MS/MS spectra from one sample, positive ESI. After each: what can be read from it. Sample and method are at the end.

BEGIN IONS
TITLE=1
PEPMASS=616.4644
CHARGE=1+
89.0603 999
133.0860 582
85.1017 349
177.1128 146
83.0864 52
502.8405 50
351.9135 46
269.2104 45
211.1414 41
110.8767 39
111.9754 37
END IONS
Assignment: Peaks explained: 133.0860 C6H13O3+, 89.0603 C4H9O2+, 85.1017 C6H13+. [M+NH4]+ of C30H62O11; a weak lead is CCCCCCCCCCOCCOCCOCCOCCOCCOCCOCCOCCOCCOCCO or something close to it. Class: Organooxygen compounds. (p = 0.52). RT = 2434 s.
Structure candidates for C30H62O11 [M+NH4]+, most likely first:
  CCCCCCCCCCOCCOCCOCCOCCOCCOCCOCCOCCOCCOCCO, p=36%
  not listed, p=64%

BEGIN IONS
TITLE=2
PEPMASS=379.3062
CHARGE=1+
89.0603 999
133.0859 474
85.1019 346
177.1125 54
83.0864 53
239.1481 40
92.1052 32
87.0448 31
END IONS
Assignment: Main product ions: 177.1125 C8H17O4+, 133.0859 C6H13O3+, 89.0603 C4H9O2+, 85.1019 C6H13+, 83.0864 C6H11+. [M+H]+ of C20H42O6; a weak lead is 2-[2-[2-[2-(2-decoxyethoxy)ethoxy]ethoxy]ethoxy]ethanol, CCCCCCCCCCOCCOCCOCCOCCOCCO or something close to it. Class: Organooxygen compounds. (p = 0.51). RT = 2441 s.
Structure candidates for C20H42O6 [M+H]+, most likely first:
  2-[2-[2-[2-(2-decoxyethoxy)ethoxy]ethoxy]ethoxy]ethanol, CCCCCCCCCCOCCOCCOCCOCCOCCO, p=42%
  CCCCCCC(C)CCOCCOCCOCCOCCOCCO, p=6%
  not listed, p=52%

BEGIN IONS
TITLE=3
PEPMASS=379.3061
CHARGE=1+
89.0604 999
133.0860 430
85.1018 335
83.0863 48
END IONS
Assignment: Ion formula probably C20H43O6+. A better scan would help confirm this. (p = 0.63). RT = 2424 s.
Structure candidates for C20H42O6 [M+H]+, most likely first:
  2-[2-[2-[2-(2-decoxyethoxy)ethoxy]ethoxy]ethoxy]ethanol, CCCCCCCCCCOCCOCCOCCOCCOCCO, p=33%
  CCCCCCC(C)CCOCCOCCOCCOCCOCCO, p=3%
  not listed, p=64%

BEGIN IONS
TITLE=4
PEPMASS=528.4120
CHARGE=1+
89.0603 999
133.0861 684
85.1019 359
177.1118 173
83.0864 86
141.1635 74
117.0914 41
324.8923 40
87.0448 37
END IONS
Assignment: Fragment formulas: 177.1118 C8H17O4+, 141.1635 C10H21+, 133.0861 C6H13O3+, 89.0603 C4H9O2+, 85.1019 C6H13+, 83.0864 C6H11+. [M+NH4]+ of C26H54O9; a weak lead is CCCCCCCCCCOCCOCCOCCOCCOCCOCCOCCOCCO or something close to it. (p = 0.52). RT = 2433 s.
Structure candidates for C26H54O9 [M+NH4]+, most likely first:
  CCCCCCCCCCOCCOCCOCCOCCOCCOCCOCCOCCO, p=29%
  CC(C)CCCCCCCOCCOCCOCCOCCOCCOCCOCCOCCO, p=8%
  CCCCCC(CCC)COCCOCCOCCOCCOCCOCCOCCOCCO, p=4%
  not listed, p=59%

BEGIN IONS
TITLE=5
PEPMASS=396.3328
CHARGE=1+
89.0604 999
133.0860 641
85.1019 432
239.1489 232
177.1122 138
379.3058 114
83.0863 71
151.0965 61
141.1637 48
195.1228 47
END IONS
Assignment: Peaks explained: 133.0860 C6H13O3+, 89.0604 C4H9O2+, 85.1019 C6H13+. [M+NH4]+ of C20H42O6; a weak lead is 2-[2-[2-[2-(2-decoxyethoxy)ethoxy]ethoxy]ethoxy]ethanol, CCCCCCCCCCOCCOCCOCCOCCOCCO or something close to it. (p = 0.52). RT = 2437 s.
Structure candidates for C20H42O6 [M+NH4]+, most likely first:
  2-[2-[2-[2-(2-decoxyethoxy)ethoxy]ethoxy]ethoxy]ethanol, CCCCCCCCCCOCCOCCOCCOCCOCCO, p=32%
  CCCCC(C)CCCCOCCOCCOCCOCCOCCO, p=6%
  CCCCCCC(C)CCOCCOCCOCCOCCOCCO, p=5%
  CC(C)CCCCCCCOCCOCCOCCOCCOCCO, p=4%
  CCCCCC(C)CCCOCCOCCOCCOCCOCCO, p=4%
  not listed, p=49%

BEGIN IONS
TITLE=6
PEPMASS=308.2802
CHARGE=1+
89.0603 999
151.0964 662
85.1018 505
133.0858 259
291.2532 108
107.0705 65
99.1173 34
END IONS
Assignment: Peaks explained: 291.2532 C16H35O4+, 151.0964 C6H15O4+, 107.0705 C4H11O3+, 85.1018 C6H13+. [M+NH4]+ of C16H34O4; a weak lead is 2-[2-(2-decoxyethoxy)ethoxy]ethanol, CCCCCCCCCCOCCOCCOCCO or something close to it. Class: Organooxygen compounds. (p = 0.52). RT = 2438 s.
Structure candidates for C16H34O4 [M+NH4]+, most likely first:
  2-[2-(2-decoxyethoxy)ethoxy]ethanol, CCCCCCCCCCOCCOCCOCCO, p=34%
  2-[2-[2-(8-methylnonoxy)ethoxy]ethoxy]ethanol, CC(C)CCCCCCCOCCOCCOCCO, p=11%
  not listed, p=55%

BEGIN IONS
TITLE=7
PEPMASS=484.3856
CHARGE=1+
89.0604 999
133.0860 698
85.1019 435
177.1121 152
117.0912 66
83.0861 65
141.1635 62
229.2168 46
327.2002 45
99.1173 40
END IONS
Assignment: Main product ions: 133.0860 C6H13O3+, 89.0604 C4H9O2+. [M+NH4]+ of C24H50O8; a weak lead is CCCCCCCCCCOCCOCCOCCOCCOCCOCCOCCO or something close to it. (p = 0.53). RT = 2426 s.
Structure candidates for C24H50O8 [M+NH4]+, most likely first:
  CCCCCCCCCCOCCOCCOCCOCCOCCOCCOCCO, p=39%
  not listed, p=61%

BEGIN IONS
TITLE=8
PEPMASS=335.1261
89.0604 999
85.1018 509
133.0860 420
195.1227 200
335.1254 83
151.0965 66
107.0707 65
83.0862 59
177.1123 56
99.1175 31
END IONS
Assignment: By mass alone: 133.0860 C6H13O3+, 107.0707 C4H11O3+, 89.0604 C4H9O2+, 85.1018 C6H13+, 83.0862 C6H11+. Formula candidates: C14H24O7P+ (86% of fragment height). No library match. RT = 2434 s

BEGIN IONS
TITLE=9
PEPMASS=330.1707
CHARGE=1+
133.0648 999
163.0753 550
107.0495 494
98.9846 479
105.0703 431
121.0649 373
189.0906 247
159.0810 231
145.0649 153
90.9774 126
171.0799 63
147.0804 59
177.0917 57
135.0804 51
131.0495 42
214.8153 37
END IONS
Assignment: Fragments: 163.0753 C10H11O2+, 133.0648 C9H9O+, 107.0495 C7H7O+, 105.0703 C8H9+. [M+NH4]+ of C19H20O4; a weak lead is c1cc(OCC2CO2)ccc1Cc1ccc(OCC2CO2)cc1 or something close to it. (p = 0.57). RT = 2445 s.
Structure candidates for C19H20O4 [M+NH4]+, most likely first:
  c1cc(OCC2CO2)ccc1Cc1ccc(OCC2CO2)cc1, p=18%
  c1ccc(OCC2CO2)c(Cc2ccccc2OCC2CO2)c1, p=12%
  c1ccc(OCC2CO2)c(Cc2ccc(OCC3CO3)cc2)c1, p=7%
  not listed, p=63%

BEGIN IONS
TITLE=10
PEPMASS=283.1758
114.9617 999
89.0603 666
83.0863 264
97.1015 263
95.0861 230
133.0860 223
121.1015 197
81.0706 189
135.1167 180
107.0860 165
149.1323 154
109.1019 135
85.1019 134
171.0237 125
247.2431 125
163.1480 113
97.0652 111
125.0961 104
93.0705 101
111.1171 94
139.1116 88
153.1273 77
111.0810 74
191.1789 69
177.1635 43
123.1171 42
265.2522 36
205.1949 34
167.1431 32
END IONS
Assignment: Main product ions: 97.1015 C7H13+, 89.0603 C4H9O2+, 83.0863 C6H11+. Ion formula probably C12H27O7+. Possibly formed in the source. (p = 0.87). RT = 2432 s

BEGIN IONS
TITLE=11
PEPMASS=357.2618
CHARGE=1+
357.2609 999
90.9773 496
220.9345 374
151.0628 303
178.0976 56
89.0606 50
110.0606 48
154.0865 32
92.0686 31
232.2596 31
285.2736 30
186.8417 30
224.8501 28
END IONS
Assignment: Composition C18H38NaO5+; not identified further. Another ion of the same compound would help confirm this. Some main peaks are unassigned, so the spectrum may be mixed. RT = 2428 s

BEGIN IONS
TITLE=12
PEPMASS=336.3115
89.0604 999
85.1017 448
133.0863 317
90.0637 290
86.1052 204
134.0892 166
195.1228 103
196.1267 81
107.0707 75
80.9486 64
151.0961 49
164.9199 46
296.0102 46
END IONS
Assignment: Assigned ions: 151.0961 C6H15O4+, 107.0707 C4H11O3+, 85.1017 C6H13+. [M+NH4]+ of C18H38O4; probably Triethylene Glycol Monododecyl Ether, CCCCCCCCCCCCOCCOCCOCCO or a near isomer. (p = 0.77). RT = 2431 s.
Structure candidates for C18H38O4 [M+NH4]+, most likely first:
  Triethylene Glycol Monododecyl Ether, CCCCCCCCCCCCOCCOCCOCCO, p=31%
  not listed, p=69%

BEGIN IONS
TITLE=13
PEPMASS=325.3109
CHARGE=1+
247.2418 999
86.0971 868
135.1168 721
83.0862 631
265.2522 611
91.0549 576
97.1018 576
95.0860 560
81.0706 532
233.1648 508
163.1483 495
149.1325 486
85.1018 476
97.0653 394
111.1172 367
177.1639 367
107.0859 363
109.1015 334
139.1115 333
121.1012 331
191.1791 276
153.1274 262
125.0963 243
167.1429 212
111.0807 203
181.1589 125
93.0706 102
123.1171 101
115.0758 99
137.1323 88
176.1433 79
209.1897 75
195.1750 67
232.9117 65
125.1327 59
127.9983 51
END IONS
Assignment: By mass alone: 97.1018 C7H13+, 95.0860 C7H11+, 91.0549 C7H7+, 86.0971 C5H12N+, 83.0862 C6H11+. No confident formula. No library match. RT = 2438 s

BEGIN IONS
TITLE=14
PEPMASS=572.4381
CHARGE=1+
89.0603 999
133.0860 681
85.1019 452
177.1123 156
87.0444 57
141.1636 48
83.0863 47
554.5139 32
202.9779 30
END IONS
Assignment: Assigned ions: 177.1123 C8H17O4+, 133.0860 C6H13O3+, 89.0603 C4H9O2+, 85.1019 C6H13+. [M+NH4]+ of C28H58O10; a weak lead is CCCCCCCCCCOCCOCCOCCOCCOCCOCCOCCOCCOCCO or something close to it. (p = 0.52). RT = 2436 s.
Structure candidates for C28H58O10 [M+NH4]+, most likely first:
  CCCCCCCCCCOCCOCCOCCOCCOCCOCCOCCOCCOCCO, p=32%
  CC(C)CCCCCCCOCCOCCOCCOCCOCCOCCOCCOCCOCCO, p=4%
  not listed, p=64%

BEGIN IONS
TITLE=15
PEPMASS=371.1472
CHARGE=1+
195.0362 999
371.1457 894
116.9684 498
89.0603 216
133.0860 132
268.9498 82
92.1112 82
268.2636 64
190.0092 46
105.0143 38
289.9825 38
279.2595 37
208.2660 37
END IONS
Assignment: By mass alone: 133.0860 C6H13O3+, 89.0603 C4H9O2+. No confident formula. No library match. RT = 2444 s

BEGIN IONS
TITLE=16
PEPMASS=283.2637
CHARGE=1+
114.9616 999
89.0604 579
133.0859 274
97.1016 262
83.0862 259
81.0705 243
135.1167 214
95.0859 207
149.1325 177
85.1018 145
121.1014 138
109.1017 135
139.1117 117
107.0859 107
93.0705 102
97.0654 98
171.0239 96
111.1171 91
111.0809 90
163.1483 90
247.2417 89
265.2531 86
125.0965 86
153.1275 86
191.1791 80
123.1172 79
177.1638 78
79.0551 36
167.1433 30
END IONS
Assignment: Assigned ions: 135.1167 C10H15+, 97.1016 C7H13+, 83.0862 C6H11+, 81.0705 C6H9+. Composition C18H35O2+; not identified further. (p = 1.00). RT = 2436 s

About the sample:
Source: Homo sapiens
Instrument: Exactive (Thermo Scientific)
Study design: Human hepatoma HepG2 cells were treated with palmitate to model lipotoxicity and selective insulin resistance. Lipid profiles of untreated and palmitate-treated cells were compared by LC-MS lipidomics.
Sample: treatment: untreated control; extract: chloroform/methanol; material: hepatoma cells; strain: HepG2
Data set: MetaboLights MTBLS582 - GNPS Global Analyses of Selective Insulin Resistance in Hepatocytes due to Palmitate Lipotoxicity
